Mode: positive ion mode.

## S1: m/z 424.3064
353.2479:999[C24H33O2+ (loss of H9NO3)] 335.2370:381[C24H31O+ (loss of H11NO4)] 371.2585:369[C24H35O3+ (loss of 2 H2O + NH3)] 389.2696:319[C24H37O4+ (loss of H2O + NH3)] 271.1696:179 317.2260:158 307.2413:116[C23H31+] 243.1388:106 245.1543:102 235.1479:82 253.1589:82 227.1433:64[C16H19O+] 407.2804:63[C24H39O5+ (loss of NH3)] 285.1852:51 145.1012:45[C11H13+] 225.1635:45[C17H21+] 297.1850:45 197.1329:40[C15H17+]
-> Tentatively 7-Ketodeoxycholic acid, CC(CCC(=O)O)C1CCC2C3C(=O)CC4CC(O)CCC4(C)C3CC(O)C12C (C24H38O5, [M+NH4]+). tR 6.6 min.
Structure candidates for C24H38O5 [M+NH4]+, most likely first: 7-Ketodeoxycholic acid, CC(CCC(=O)O)C1CCC2C3C(=O)CC4CC(O)CCC4(C)C3CC(O)C12C 0.65 | none of these 0.35

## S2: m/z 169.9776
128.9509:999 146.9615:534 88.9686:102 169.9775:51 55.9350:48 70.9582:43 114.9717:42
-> Likely inorganic or metal-containing ion. tR 7.4 min.

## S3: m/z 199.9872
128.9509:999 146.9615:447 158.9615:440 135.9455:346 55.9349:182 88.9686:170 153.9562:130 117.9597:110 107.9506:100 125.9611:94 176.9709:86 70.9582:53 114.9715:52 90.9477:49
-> Likely inorganic or metal-containing ion. tR 7.0 min.

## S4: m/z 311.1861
209.1175:999[C12H17O3+] 237.1125:859[C13H17O4+ (loss of C4H10O)] 255.1230:195[C13H19O5+ (loss of C4H8)] 57.0704:127[C4H9+] 311.1857:97[C17H27O5+ precursor] 293.1752:90[C17H25O4+ (loss of H2O)] 153.0548:78[C8H9O3+]
-> C17H27O5+; most likely C17H26O5 as [M+H]+. No structure assigned. tR 7.2 min.

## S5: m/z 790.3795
105.0700:999[C8H9+] 121.0649:367[C8H9O+] 387.1805:166[C22H27O6+] 267.1232:78[C14H19O5+] 147.0654:77[C6H11O4+] 69.0339:72[C4H5O+] 129.0548:61[C6H9O3+]
-> C44H56NO12+; most likely C22H26O6 as [2M+NH4]+. No structure assigned. Another ion of the same compound would help confirm this. tR 7.1 min.

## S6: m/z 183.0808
105.0337:999[C7H5O+ benzoyl] 183.0807:270[C13H11O+ precursor] 113.9638:130 118.9675:99 72.0811:77 141.9835:41 131.9745:41
-> Likely Benzophenone, O=C(c1ccccc1)c1ccccc1 (C13H10O, [M+H]+). Likely class: Benzene and substituted derivatives. A better scan would help confirm this. tR 7.3 min.
Structure candidates for C13H10O [M+H]+, most likely first: Benzophenone, O=C(c1ccccc1)c1ccccc1 0.88 | none of these 0.12

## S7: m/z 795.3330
409.1629:999[C22H26NaO6+] 105.0700:189[C8H9+] 355.2635:102[C24H35O2+] 121.0649:79[C8H9O+]
-> C44H52NaO12+; most likely C22H26O6 as [2M+Na]+. No structure assigned. Another ion of the same compound would help confirm this. tR 7.1 min.

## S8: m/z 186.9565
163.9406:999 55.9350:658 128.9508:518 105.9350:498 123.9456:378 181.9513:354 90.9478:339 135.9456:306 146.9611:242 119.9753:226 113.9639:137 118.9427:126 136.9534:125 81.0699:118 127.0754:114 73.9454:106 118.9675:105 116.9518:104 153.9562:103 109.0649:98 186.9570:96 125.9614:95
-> Likely inorganic or metal-containing ion. tR 6.5 min.

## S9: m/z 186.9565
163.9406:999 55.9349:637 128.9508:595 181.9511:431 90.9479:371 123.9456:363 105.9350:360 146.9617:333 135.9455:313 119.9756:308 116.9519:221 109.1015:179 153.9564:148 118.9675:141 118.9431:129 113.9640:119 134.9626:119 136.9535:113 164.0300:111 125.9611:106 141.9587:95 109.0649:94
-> Likely inorganic or metal-containing ion. tR 7.3 min.

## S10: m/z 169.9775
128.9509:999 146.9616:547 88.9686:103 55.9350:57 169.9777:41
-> Likely inorganic or metal-containing ion. tR 6.5 min.

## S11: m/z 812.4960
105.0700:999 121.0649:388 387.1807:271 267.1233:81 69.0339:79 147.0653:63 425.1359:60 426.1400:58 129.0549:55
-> Small ions: 129.0549 C6H9O3+, 121.0649 C8H9O+, 105.0700 C8H9+, 69.0339 C4H5O+. No confident formula. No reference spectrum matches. tR 7.1 min.

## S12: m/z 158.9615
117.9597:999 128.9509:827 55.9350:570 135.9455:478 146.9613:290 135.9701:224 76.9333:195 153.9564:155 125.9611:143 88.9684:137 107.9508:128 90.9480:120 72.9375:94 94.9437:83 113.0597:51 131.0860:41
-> Likely inorganic or metal-containing ion. tR 6.6 min.

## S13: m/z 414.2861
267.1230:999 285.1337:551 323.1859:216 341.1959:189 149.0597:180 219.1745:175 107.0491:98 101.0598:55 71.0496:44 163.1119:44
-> The ion is C22H40NO6+. Some main peaks are unassigned, so the spectrum may be mixed. tR 7.4 min.

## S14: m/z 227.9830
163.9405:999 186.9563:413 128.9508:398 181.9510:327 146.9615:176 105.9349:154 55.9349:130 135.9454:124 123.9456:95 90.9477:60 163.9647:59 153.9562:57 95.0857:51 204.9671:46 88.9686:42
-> Likely inorganic or metal-containing ion. tR 6.9 min.

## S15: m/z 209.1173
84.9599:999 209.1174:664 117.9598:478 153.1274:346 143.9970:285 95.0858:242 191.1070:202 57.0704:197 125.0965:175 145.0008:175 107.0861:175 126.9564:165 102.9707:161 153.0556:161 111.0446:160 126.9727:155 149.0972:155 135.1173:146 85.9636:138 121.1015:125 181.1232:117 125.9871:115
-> Tentative composition C12H17O3+. tR 7.2 min.

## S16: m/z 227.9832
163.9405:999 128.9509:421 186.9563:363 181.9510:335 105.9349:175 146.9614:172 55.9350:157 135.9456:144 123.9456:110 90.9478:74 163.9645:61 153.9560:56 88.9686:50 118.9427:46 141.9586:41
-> Likely inorganic or metal-containing ion. tR 7.4 min.

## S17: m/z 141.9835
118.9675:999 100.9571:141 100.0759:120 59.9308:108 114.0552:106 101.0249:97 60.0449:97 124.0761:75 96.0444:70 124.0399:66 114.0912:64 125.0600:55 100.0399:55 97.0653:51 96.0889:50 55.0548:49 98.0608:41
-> No confident formula. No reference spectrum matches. tR 7.4 min.

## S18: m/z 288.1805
247.1308:999 113.0600:994[C6H9O2+] 88.0759:872[C4H10NO+] 114.0633:726 106.0865:700[C4H12NO2+] 215.1190:293 83.0101:212 57.0705:208[C4H9+] 96.9376:202 58.9908:165 53.0147:157
-> Tentative composition C14H26NO5+. The call may need more than this one scan. tR 6.5 min.

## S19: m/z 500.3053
446.2732:999[C26H40NO3S+ (loss of 3 H2O)] 110.0272:898[C2H8NO2S+] 337.2531:631[C24H33O+] 464.2826:370[C26H42NO4S+ (loss of 2 H2O)] 319.2423:315[C24H31+] 209.1333:231[C16H17+] 92.0165:221[C2H6NOS+] 410.2531:180 227.1433:145[C16H19O+] 192.0689:118[C7H14NO3S+] 253.1950:112[C19H25+] 213.1642:108[C16H21+] 428.2617:104[C26H38NO2S+ (loss of H8O4)] 126.0219:104[C2H8NO3S+] 227.1794:103[C17H23+] 199.1481:89[C15H19+] 93.0699:82[C7H9+] 121.1012:82[C9H13+] 159.1177:80[C12H15+] 94.0323:74[C2H8NOS+] 482.2945:73[C26H44NO5S+ (loss of H2O)] 229.1599:64[C16H21O+]
-> Tentatively CC(CCC(=O)NCCS(=O)O)C1CCC2C3C(O)CC4CC(O)CCC4(C)C3CC(O)C12C (C26H45NO6S, [M+H]+). tR 6.6 min.
Structure candidates for C26H45NO6S [M+H]+, most likely first: CC(CCC(=O)NCCS(=O)O)C1CCC2C3C(O)CC4CC(O)CCC4(C)C3CC(O)C12C 0.69 | none of these 0.31

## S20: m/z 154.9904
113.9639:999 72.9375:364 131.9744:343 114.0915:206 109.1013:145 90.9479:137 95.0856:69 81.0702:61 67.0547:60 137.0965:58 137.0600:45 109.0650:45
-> Probably not a sample metabolite as such: iron adduct ion, FeC4H7N2O+. tR 6.6 min.

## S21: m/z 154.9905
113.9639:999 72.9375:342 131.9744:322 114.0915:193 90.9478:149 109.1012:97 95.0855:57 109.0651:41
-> Probably not a sample metabolite as such: iron adduct ion, FeC4H7N2O+. tR 7.3 min.

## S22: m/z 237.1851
213.9230:999 237.1851:985[C15H25O2+ precursor] 107.0858:826[C8H11+] 177.1640:714[C13H21+ (loss of C2H4O2)] 93.0700:611[C7H9+] 135.0806:578[C9H11O+] 219.1747:431[C15H23O+ (loss of H2O)] 209.1174:395 153.0911:377[C9H13O2+ (loss of C6H12)] 172.9775:366 121.1015:341[C9H13+] 149.0966:316[C10H13O+ (loss of C5H12O)] 201.1639:263[C15H21+ (loss of 2 H2O)] 55.9350:216 109.1013:216[C8H13+] 135.1171:214[C10H15+] 81.0701:211[C6H9+] 95.0856:198[C7H11+] 137.0965:193[C9H13O+] 183.9126:186 201.9232:179 167.1071:155[C10H15O2+ (loss of C5H10)]
-> The ion is C15H25O2+. tR 7.2 min.

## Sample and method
Sample origin: Mus musculus
Mass spectrometer: Q Exactive
Study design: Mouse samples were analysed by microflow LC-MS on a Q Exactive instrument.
Preparation in this study: Microflow LC on a Q Exactive.
Method: microflow LC, Q Exactive
Title: 07192021 samples QE data
Tags: mouse
